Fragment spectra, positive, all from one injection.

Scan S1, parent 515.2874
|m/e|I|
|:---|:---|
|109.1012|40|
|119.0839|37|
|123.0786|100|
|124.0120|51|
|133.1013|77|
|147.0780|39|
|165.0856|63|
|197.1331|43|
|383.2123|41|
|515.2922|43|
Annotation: By mass alone: 133.1013 C10H13+, 109.1012 C8H13+. RT = 481 s

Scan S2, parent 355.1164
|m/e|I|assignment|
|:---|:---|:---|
|109.1004|38|C8H13+|
|143.0854|63|C11H11+|
|171.0797|60|C12H11O+|
|199.0748|45|C13H11O2+|
|235.0384|36||
|237.0567|40||
|255.0671|74||
|267.0651|90|C16H11O4+ loss of C4H8O2|
|279.0632|100|C17H11O4+ loss of C3H8O2|
|281.0434|99|C16H9O5+ loss of C4H10O|
Annotation: Likely formula C20H18O6 ([M+H]+, ion C20H19O6+). RT = 473 s

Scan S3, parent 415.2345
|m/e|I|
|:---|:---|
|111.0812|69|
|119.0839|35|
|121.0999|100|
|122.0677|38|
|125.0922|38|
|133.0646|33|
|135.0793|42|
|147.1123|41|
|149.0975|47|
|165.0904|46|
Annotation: By mass alone: 111.0812 C7H11O+. RT = 453 s

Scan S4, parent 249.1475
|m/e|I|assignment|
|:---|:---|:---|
|105.0697|73|C8H9+|
|107.0850|27|C8H11+|
|109.0643|100|C7H9O+|
|114.0455|37||
|119.0847|28|C9H11+|
|128.0605|37||
|129.0673|42||
|141.0697|32||
|171.0416|39||
|186.0103|29||
Annotation: Tentative composition C15H21O3+. RT = 463 s

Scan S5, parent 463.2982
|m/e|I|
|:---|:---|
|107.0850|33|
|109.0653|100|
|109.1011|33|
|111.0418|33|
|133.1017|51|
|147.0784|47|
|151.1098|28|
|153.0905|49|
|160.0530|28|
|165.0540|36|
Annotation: By mass alone: 133.1017 C10H13+, 109.1011 C8H13+, 109.0653 C7H9O+, 107.0850 C8H11+. RT = 464 s

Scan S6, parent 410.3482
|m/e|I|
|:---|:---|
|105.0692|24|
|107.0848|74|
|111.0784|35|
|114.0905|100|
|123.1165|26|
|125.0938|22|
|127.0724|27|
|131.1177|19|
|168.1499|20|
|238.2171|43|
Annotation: By mass alone: 123.1165 C9H15+. RT = 457 s

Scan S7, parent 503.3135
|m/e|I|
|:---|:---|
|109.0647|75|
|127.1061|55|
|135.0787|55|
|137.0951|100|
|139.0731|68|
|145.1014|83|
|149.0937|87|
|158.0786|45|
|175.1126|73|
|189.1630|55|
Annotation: By mass alone: 145.1014 C11H13+. RT = 457 s

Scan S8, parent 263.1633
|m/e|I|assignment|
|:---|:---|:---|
|105.0695|100|C8H9+|
|107.0848|13|C8H11+|
|119.0843|23|C9H11+|
|121.0119|14||
|122.0714|16||
|135.0790|51|C9H11O+|
|147.1157|14|C11H15+|
|161.0945|16|C11H13O+|
|179.0825|13||
|188.1516|13||
Annotation: Likely formula C16H22O3 ([M+H]+, ion C16H23O3+). RT = 459 s

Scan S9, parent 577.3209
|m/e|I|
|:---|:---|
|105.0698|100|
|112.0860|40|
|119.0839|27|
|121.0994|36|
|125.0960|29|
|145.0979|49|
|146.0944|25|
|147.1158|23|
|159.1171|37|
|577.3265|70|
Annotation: By mass alone: 159.1171 C12H15+, 105.0698 C8H9+. RT = 478 s

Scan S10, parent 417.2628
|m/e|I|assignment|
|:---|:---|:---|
|101.0590|100|C5H9O2+|
|105.0694|77|C8H9+|
|108.0865|47||
|111.0441|68|C6H7O2+|
|119.0840|67|C9H11+|
|123.0814|47|C8H11O+|
|126.0608|45||
|131.0832|40||
|167.0681|70||
|169.0984|58||
Annotation: Tentative composition C25H37O5+. RT = 449 s

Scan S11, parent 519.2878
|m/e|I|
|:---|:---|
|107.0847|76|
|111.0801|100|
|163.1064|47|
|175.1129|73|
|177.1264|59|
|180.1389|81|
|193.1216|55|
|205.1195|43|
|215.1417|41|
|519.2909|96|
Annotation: By mass alone: 163.1064 C6H15N2O3+. RT = 457 s

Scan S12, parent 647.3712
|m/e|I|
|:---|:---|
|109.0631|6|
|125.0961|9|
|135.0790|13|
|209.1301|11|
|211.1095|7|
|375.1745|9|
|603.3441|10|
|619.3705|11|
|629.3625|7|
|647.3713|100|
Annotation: Precursor loses H2O to 629.3625, CO to 619.3705. Candidate ion formulas, none certain: C31H55N2O12+ (95% of fragment height); C35H55N2O7S+ (95% of fragment height). RT = 469 s

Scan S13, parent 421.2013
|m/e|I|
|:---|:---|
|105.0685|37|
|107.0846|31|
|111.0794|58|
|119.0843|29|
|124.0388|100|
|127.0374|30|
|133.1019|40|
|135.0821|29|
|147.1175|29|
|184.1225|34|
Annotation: Unassigned. RT = 461 s

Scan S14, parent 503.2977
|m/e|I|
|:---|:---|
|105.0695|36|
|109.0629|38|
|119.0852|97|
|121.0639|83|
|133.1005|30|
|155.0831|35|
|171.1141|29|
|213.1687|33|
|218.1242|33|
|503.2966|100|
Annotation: By mass alone: 133.1005 C10H13+, 119.0852 C9H11+, 105.0695 C8H9+. RT = 450 s

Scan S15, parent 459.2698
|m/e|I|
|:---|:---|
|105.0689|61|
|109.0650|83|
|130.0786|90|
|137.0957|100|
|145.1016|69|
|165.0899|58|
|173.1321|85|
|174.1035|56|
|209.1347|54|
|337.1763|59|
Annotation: By mass alone: 173.1321 C13H17+, 145.1016 C11H13+. RT = 477 s

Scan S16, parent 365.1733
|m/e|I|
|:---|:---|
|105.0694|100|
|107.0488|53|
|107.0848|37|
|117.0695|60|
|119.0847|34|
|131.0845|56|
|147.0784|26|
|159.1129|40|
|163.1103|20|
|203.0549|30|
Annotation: By mass alone: 117.0695 C9H9+, 105.0694 C8H9+. RT = 465 s

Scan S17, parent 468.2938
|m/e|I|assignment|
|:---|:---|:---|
|125.0574|62||
|133.1011|74|C10H13+|
|135.0795|72|C9H11O+|
|139.0732|79||
|147.0786|100|C10H11O+|
|153.0884|78||
|156.0924|53||
|175.1118|68|C12H15O+|
|183.1158|53|C14H15+|
|255.1359|49|C17H19O2+|
Annotation: Tentative composition C25H42NO7+. RT = 480 s

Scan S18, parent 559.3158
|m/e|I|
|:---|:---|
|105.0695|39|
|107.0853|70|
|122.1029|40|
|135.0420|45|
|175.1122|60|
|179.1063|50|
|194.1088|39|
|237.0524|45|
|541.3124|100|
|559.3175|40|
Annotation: By mass alone: 107.0853 C8H11+, 105.0695 C8H9+. RT = 458 s

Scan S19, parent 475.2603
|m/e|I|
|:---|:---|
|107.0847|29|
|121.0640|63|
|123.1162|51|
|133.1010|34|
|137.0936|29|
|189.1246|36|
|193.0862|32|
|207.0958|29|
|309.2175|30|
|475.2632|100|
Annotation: By mass alone: 133.1010 C10H13+, 123.1162 C9H15+. RT = 466 s

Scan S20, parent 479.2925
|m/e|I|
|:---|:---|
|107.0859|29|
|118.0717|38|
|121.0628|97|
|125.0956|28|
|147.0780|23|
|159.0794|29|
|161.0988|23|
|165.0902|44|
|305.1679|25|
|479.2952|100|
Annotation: By mass alone: 107.0859 C8H11+. RT = 465 s

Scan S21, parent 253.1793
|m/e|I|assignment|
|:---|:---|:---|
|105.0165|72||
|105.0707|65|C8H9+|
|107.0844|34|C8H11+|
|117.0688|100|C9H9+|
|119.0849|76|C9H11+|
|127.1266|27||
|141.0699|30||
|152.1053|20||
|178.0768|20||
|181.0633|21||
Annotation: Tentative composition C15H25O3+. RT = 470 s

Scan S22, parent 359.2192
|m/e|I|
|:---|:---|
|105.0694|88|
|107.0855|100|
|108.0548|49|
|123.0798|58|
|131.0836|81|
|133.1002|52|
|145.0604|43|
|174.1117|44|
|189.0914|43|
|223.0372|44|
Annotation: By mass alone: 107.0855 C8H11+, 105.0694 C8H9+. RT = 464 s

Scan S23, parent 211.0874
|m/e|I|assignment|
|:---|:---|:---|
|105.0696|60||
|115.0533|55|C9H7+ loss of C4H4N2O|
|142.0648|59|C10H8N+ loss of C3H3NO|
|154.0773|42||
|164.0618|62||
|165.0702|54||
|168.0661|50||
|169.0733|100||
|192.0675|55||
|193.0769|84|C13H9N2+ loss of H2O|
Annotation: Tentative composition C13H11N2O+. RT = 463 s.
Candidates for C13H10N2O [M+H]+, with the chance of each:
  1-acetyl beta carboline, CC(=O)c1nccc2c1[nH]c1ccccc12: 11%
  none of these: 89%

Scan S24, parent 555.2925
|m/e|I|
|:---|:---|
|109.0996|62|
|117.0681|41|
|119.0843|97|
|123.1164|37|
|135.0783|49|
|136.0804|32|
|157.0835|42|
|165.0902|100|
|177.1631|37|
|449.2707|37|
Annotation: By mass alone: 123.1164 C9H15+. Candidate ion formulas, none certain: C30H44NaO8+ (91% of fragment height). RT = 457 s

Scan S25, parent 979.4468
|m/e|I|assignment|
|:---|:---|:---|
|201.1628|22|C15H21+|
|203.0161|26||
|208.0568|14||
|254.1430|15||
|361.0381|97||
|379.0396|12||
|403.0703|16||
|502.3009|33||
|641.3982|41||
|979.4490|100|C47H72NaO20+ (precursor)|
Annotation: [M+Na]+ of C47H72O20; probably Betavulgaroside III, CC1(C)CCC2(C(=O)OC3OC(CO)C(O)C(O)C3O)CCC3(C)C(=CCC4C5(C)CCC(OC6OC(C(=O)O)C(O)C(OC(OCC(=O)O)C(O)C(=O)O)C6O)C(C)(C)C5CCC43C)C2C1 or a near isomer. RT = 465 s.
Candidates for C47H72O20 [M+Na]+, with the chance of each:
  Betavulgaroside III, CC1(C)CCC2(C(=O)OC3OC(CO)C(O)C(O)C3O)CCC3(C)C(=CCC4C5(C)CCC(OC6OC(C(=O)O)C(O)C(OC(OCC(=O)O)C(O)C(=O)O)C6O)C(C)(C)C5CCC43C)C2C1: 83%
  none of these: 17%

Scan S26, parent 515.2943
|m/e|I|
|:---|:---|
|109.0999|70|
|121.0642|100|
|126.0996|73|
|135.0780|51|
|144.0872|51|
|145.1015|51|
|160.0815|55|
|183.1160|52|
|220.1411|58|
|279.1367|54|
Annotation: By mass alone: 145.1015 C11H13+. RT = 476 s

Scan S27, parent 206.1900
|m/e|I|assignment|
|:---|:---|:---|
|106.0645|100|C7H8N+|
|107.0721|10||
|108.0780|4||
|121.0878|17||
|122.0565|2||
|128.0598|11||
|131.0723|9||
|134.0955|4|C9H12N+ loss of C5H12|
|162.1270|5|C11H16N+ loss of C3H8|
Annotation: Likely formula C14H23N ([M+H]+, ion C14H24N+). RT = 480 s

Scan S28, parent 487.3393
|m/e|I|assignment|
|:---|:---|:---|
|119.0843|100|C9H11+|
|121.0996|71|C9H13+|
|131.0824|41||
|133.0987|30||
|135.0782|35||
|149.0939|40||
|169.1007|42|C13H13+|
|175.1096|34|C12H15O+|
|189.1631|43|C14H21+|
|487.3388|100|C30H47O5+ (precursor)|
Annotation: Tentative composition C30H47O5+. RT = 450 s

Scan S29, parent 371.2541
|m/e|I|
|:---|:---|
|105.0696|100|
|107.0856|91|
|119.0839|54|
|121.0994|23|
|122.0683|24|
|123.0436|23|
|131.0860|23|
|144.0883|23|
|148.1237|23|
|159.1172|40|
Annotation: By mass alone: 159.1172 C12H15+, 131.0860 C10H11+, 107.0856 C8H11+, 105.0696 C8H9+. Candidate ion formulas, none certain: C19H35N2O5+ (84% of fragment height). RT = 456 s

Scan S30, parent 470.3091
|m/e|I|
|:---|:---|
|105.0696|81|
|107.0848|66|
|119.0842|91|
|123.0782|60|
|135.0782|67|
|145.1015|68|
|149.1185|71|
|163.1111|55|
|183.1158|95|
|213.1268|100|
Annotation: By mass alone: 145.1015 C11H13+, 105.0696 C8H9+. RT = 466 s

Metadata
Sample origin: Oldenlandia diffusa
Instrument: 6545 Q-TOF LC/MS
Preparation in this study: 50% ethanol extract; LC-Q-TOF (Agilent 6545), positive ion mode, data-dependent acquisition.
Sample metadata: material: herbal medicine (traditional Chinese medicine) extract; extract: 50% ethanol
Data set: TCM BHSSC 50% EtOH extract Positive ion data
Repository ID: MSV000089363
